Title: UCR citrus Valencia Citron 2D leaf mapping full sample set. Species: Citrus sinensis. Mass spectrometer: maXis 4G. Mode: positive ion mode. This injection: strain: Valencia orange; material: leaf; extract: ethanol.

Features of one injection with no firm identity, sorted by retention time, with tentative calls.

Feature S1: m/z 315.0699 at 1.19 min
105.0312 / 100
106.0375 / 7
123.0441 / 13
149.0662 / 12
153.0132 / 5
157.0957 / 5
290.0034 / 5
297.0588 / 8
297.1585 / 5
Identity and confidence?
Best ion formula, uncertain: C13H15O9+. Another ion of the same compound would help confirm this. Some main peaks are unassigned, so the spectrum may be mixed.

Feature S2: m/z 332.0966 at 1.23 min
74.9678 / 11
105.0328 / 100 <C7H5O+>
106.0355 / 15
129.0220 / 13
133.0643 / 11 <C9H9O+>
147.0246 / 7
147.0522 / 9
210.9270 / 17
260.9799 / 7
279.0447 / 10
297.0745 / 10
Best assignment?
Likely formula C13H14O9 ([M+NH4]+, ion C13H18NO9+). A better scan would help confirm this.
Candidates for C13H14O9 [M+NH4]+, with the chance of each: 2-benzoyloxy-3,4,5-trihydroxyhexanedioic acid, O=C(OC(C(=O)O)C(O)C(O)C(O)C(=O)O)c1ccccc1 45%; O=C(OC(C(O)C(=O)O)C(O)C(O)C(=O)O)c1ccccc1 (in silico) 4%; not listed 51%

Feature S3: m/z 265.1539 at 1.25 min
89.1054 / 10
117.0329 / 13 <C8H5O+>
117.0897 / 10 <C6H13O2+>
131.0475 / 7 <C9H7O+>
145.0249 / 8
146.0355 / 11
147.0428 / 11 <C9H7O2+ coumaroyl acylium>
151.0477 / 9
155.0303 / 9
177.0229 / 5
177.0538 / 100 <C10H9O3+ feruloyl acylium>
178.0549 / 33
186.0211 / 7
248.1275 / 7 <C14H18NO3+>
251.1895 / 7
265.1536 / 23 <C14H21N2O3+ precursor>
What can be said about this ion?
[M+H]+ of C14H20N2O3, probably Feruloylputrescine, COc1cc(C=CC(=O)NCCCCN)ccc1O.
Candidates for C14H20N2O3 [M+H]+, with the chance of each: Feruloylputrescine, COc1cc(C=CC(=O)NCCCCN)ccc1O 71%; COc1ccc(C=CC(=O)NCCCCN)cc1O 13%; not listed 16%

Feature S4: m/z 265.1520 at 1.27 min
116.0837 / 4
117.0294 / 4 <C3H5N2O3+>
141.0591 / 7
145.0251 / 23
147.0258 / 4
177.0533 / 100 <C10H9O3+>
177.2176 / 4
178.0569 / 4
213.0417 / 5
222.0300 / 6
223.0865 / 6
231.0687 / 4
243.0385 / 7
248.1276 / 10 <C14H18NO3+>
252.0963 / 5
265.1492 / 12
Annotation?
Tentatively Feruloylputrescine, COc1cc(C=CC(=O)NCCCCN)ccc1O or a related isomer (C14H20N2O3, [M+H]+). A better scan would help confirm this.
Candidates for C14H20N2O3 [M+H]+, with the chance of each: Feruloylputrescine, COc1cc(C=CC(=O)NCCCCN)ccc1O 39%; COc1ccc(C=CC(=O)NCCCCN)cc1O 22%; not listed 39%

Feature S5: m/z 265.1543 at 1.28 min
89.1111 / 6
105.0326 / 7 <C7H5O+>
106.0349 / 9
145.0293 / 34 <C9H5O2+>
146.0249 / 5
146.0515 / 5
147.0430 / 7 <C9H7O2+>
149.0500 / 10
150.0615 / 8
152.0625 / 11
177.0529 / 100 <C10H9O3+>
178.0561 / 9
192.9929 / 10
221.0669 / 9
248.1088 / 5
265.1535 / 45 <C14H21N2O3+ precursor>
What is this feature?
Tentatively Feruloylputrescine, COc1cc(C=CC(=O)NCCCCN)ccc1O or a related isomer (C14H20N2O3, [M+H]+). A better scan would help confirm this.
Candidates for C14H20N2O3 [M+H]+, with the chance of each: Feruloylputrescine, COc1cc(C=CC(=O)NCCCCN)ccc1O 36%; COc1ccc(C=CC(=O)NCCCCN)cc1O 16%; not listed 48%

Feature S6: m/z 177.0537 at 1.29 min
84.9553 / 12
89.0378 / 9 <C7H5+>
99.0722 / 6
125.9898 / 9
127.0496 / 8
134.0375 / 9
137.0362 / 8
140.0751 / 4
145.0268 / 52 <C9H5O2+>
146.0343 / 4
150.9547 / 6
155.1192 / 3
177.0543 / 100 <C10H9O3+ precursor>
Identity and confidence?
Best ion formula, uncertain: C10H9O3+. May be an in-source fragment.

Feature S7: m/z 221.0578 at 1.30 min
107.0530 / 5
118.9625 / 3
163.0632 / 5
168.0581 / 3
169.0722 / 4
178.0100 / 4
183.0501 / 5
185.0827 / 17 <C10H9N4+>
186.0887 / 47
221.0562 / 100 <C10H10ClN4+ precursor>
What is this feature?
Likely formula C10H9ClN4 ([M+H]+, ion C10H10ClN4+). A better scan would help confirm this.
Candidates for C10H9ClN4 [M+H]+, with the chance of each: 4-N-(5-chloropyrimidin-2-yl)benzene-1,4-diamine, Nc1ccc(Nc2ncc(Cl)cn2)cc1 19%; Nc1ccc(Nc2nccc(Cl)n2)cc1 (in silico) 8%; 4-N-(6-chloropyridazin-3-yl)benzene-1,4-diamine, Nc1ccc(Nc2ccc(Cl)nn2)cc1 3%; not listed 70%

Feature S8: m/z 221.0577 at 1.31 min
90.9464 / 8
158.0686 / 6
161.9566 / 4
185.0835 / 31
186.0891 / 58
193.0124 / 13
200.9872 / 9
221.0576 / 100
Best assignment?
Ion formula C10H10ClN4+; adduct and structure open. A better scan would help confirm this.

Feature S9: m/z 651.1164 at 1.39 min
105.0029 / 8
175.0180 / 7
177.0429 / 7
214.9750 / 8
215.0133 / 7
223.0423 / 7 <C5H12NaO8+>
250.9252 / 5
271.0220 / 6
279.0507 / 7 <C13H11O7+>
279.1096 / 5
282.0896 / 4
299.0599 / 8
337.0530 / 100
338.0510 / 13
348.0930 / 9
397.0011 / 11
455.1114 / 7
476.0400 / 7
490.5715 / 7
491.0710 / 6
498.0128 / 6
513.0399 / 8
527.0347 / 5
542.0482 / 10
Identity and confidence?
Best ion formula, uncertain: C26H28NaO18+.

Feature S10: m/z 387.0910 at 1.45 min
145.0254 / 19
146.0342 / 10
177.0529 / 100 <C10H9O3+ feruloyl acylium>
178.0583 / 16
Best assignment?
[M+H]+ of C16H18O11, probably O-Feruloylgalactaric acid, COc1cc(C=CC(=O)OC(C(=O)O)C(O)C(O)C(O)C(=O)O)ccc1O. Another ion of the same compound would help confirm this.

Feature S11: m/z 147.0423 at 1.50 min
91.0544 / 24
97.0628 / 5
119.0467 / 28 <C6H8NaO+>
121.0526 / 5
132.0441 / 10
134.0585 / 8
147.0425 / 100 <C7H8NaO2+ precursor>
What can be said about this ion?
Best ion formula, uncertain: C7H8NaO2+.

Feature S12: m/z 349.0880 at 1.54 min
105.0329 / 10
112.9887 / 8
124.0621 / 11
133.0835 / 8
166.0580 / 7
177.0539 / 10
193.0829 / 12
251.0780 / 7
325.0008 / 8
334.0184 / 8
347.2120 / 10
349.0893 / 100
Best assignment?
Best ion formula, uncertain: C15H18NaO8+. A better scan would help confirm this.

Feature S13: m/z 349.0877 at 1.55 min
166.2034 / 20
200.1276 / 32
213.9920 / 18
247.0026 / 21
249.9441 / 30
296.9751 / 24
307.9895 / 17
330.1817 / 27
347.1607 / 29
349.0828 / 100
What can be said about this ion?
Best ion formula, uncertain: C15H18NaO8+. A better scan would help confirm this.

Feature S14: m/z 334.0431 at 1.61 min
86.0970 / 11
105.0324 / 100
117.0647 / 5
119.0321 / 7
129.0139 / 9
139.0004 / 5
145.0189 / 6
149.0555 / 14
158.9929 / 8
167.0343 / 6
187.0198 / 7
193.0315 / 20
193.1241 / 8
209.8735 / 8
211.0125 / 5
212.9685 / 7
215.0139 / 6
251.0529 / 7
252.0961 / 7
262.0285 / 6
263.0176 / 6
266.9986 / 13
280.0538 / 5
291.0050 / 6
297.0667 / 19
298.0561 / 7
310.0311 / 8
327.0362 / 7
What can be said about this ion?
Candidate ion formulas, none certain: C10H13N3O8P+, score 0.12. Low-mass fragments fit 117.0647 C4H9N2O2+, 86.0970 C5H12N+.

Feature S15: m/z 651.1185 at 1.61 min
145.0113 / 7 <C3H6NaO5+>
147.0492 / 12
162.9476 / 9 <CNaO8+>
226.9361 / 6
292.1186 / 8
315.0593 / 5 <C18H12NaO4+>
321.1107 / 10
324.0942 / 5
327.1938 / 7
337.0528 / 100
338.0524 / 36
355.0448 / 5
355.0851 / 5
374.1976 / 6
374.9171 / 7
382.1141 / 16
396.7107 / 9
440.2286 / 7
511.0132 / 6
513.1143 / 7
528.0261 / 7
563.0726 / 7
563.2800 / 7
577.1417 / 6
632.2347 / 8
What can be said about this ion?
[2M+Na]+ of C13H14O9; best candidate, uncertain: 2-benzoyloxy-3,4,5-trihydroxyhexanedioic acid, O=C(OC(C(=O)O)C(O)C(O)C(O)C(=O)O)c1ccccc1. Another ion of the same compound would help confirm this.
